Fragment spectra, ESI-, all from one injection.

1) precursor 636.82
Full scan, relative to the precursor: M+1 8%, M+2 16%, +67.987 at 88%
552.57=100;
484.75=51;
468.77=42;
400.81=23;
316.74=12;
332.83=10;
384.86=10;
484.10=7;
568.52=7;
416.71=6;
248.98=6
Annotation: Likely inorganic or metal-containing ion. Retention time: 637 s. Collision energy 35.

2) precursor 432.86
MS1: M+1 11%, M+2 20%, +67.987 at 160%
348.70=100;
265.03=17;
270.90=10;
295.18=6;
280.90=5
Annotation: Likely inorganic or metal-containing ion. Retention time: 652 s. Collision energy 35.

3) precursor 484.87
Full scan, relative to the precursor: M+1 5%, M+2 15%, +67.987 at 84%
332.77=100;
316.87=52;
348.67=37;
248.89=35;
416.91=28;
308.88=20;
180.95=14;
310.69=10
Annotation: Likely inorganic or metal-containing ion. Retention time: 650 s. Collision energy 35.

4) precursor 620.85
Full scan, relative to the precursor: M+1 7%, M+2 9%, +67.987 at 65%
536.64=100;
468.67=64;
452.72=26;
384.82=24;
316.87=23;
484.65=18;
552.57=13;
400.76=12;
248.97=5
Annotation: Likely inorganic or metal-containing ion. Retention time: 633 s. Collision energy 35.

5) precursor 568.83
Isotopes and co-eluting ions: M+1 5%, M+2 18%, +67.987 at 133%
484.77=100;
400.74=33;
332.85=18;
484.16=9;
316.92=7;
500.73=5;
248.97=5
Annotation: Likely inorganic or metal-containing ion. Retention time: 639 s. Collision energy 35.

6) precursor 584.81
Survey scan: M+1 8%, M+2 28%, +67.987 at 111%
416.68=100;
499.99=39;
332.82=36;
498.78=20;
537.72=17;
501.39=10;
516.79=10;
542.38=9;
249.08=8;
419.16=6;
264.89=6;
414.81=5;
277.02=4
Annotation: Likely inorganic or metal-containing ion. Retention time: 649 s. Collision energy 35.

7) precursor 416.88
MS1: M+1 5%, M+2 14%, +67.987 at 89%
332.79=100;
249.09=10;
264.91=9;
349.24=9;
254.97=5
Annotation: Likely inorganic or metal-containing ion. Retention time: 651 s. Collision energy 35.

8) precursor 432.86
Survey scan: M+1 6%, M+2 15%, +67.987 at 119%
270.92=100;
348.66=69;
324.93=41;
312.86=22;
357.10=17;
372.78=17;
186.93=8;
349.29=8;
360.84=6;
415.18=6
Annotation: Likely inorganic or metal-containing ion. Retention time: 656 s. Collision energy 35.

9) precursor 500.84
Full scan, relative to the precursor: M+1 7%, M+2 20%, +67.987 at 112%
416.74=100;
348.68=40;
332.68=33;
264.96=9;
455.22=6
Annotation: Likely inorganic or metal-containing ion. Retention time: 651 s. Collision energy 35.

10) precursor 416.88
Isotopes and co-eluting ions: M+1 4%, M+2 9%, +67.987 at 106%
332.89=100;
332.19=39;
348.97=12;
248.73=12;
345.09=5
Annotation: Likely inorganic or metal-containing ion. Retention time: 649 s. Collision energy 35.

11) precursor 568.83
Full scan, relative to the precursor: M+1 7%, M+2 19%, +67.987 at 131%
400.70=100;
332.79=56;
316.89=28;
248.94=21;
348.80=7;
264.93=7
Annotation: Likely inorganic or metal-containing ion. Retention time: 637 s. Collision energy 35.

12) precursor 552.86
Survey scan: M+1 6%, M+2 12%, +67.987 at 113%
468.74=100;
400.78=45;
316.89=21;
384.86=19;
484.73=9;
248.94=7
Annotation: Likely inorganic or metal-containing ion. Retention time: 633 s. Collision energy 35.

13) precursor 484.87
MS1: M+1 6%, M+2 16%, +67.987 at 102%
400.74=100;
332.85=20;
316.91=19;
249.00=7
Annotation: Likely inorganic or metal-containing ion. Retention time: 648 s. Collision energy 35.

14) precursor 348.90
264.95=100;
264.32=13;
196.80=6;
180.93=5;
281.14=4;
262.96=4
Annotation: Likely inorganic or metal-containing ion. The spectrum may be mixed. Retention time: 652 s. Collision energy 35.

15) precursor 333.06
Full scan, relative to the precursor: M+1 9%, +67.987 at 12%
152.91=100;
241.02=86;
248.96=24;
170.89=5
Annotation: Likely inorganic or metal-containing ion. Retention time: 653 s. Collision energy 35.

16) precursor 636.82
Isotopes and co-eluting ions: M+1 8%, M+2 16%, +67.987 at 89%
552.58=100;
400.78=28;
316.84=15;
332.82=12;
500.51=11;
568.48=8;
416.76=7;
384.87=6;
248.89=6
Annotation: Likely inorganic or metal-containing ion. Retention time: 635 s. Collision energy 35.

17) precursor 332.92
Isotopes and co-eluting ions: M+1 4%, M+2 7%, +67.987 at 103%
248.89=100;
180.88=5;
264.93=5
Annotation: Likely inorganic or metal-containing ion. Retention time: 634 s. Collision energy 35.

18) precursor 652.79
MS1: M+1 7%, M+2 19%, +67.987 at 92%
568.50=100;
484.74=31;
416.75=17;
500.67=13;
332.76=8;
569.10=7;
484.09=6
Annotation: Likely inorganic or metal-containing ion. Retention time: 644 s. Collision energy 35.

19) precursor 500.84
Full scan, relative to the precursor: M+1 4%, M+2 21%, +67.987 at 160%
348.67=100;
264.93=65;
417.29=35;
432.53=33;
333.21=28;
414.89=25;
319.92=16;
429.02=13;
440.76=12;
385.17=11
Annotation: Likely inorganic or metal-containing ion. Retention time: 650 s. Collision energy 35.

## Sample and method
Listed for the study as a whole: food metagenome, blank sample
Instrument: LTQ-FT (Thermo Fisher Scientific)
Sample: food: Yogurt; organism: food metagenome
Dataset: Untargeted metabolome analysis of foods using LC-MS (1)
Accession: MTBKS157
